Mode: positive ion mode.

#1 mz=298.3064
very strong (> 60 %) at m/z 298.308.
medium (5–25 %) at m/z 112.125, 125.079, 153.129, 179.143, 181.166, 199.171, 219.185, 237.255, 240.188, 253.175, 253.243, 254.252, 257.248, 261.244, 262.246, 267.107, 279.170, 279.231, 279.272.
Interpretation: Ion formula probably C19H40NO+. This scan alone may not settle the call. Much of the strong signal is not assigned to this ion. Observed at 483 s.

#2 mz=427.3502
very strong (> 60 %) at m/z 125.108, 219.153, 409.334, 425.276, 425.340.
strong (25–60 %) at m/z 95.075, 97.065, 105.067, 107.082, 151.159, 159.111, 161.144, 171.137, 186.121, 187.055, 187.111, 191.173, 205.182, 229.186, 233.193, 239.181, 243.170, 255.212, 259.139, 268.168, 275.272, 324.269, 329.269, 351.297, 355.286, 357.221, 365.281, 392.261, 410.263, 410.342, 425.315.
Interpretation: Ion formula probably C29H47O2+. This scan alone may not settle the call. Much of the strong signal is not assigned to this ion. Observed at 483 s.

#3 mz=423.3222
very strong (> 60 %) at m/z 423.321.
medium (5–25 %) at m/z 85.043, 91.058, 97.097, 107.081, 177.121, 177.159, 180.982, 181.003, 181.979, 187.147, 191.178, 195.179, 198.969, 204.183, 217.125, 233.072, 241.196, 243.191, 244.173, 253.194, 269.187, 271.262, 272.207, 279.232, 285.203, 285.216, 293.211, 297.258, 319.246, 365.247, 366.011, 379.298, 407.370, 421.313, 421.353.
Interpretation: Ion formula probably C27H44NaO2+. Another ion of the same compound would help confirm this. Observed at 486 s.

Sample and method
Source given for the study: environmental samples
MS platform: maXis
This injection: material: soil swab near human cadaver; treatment: cadaver decomposition; setting: semi-arid steppe facility; method: reverse phase C18, positive ESI, maXis II
Data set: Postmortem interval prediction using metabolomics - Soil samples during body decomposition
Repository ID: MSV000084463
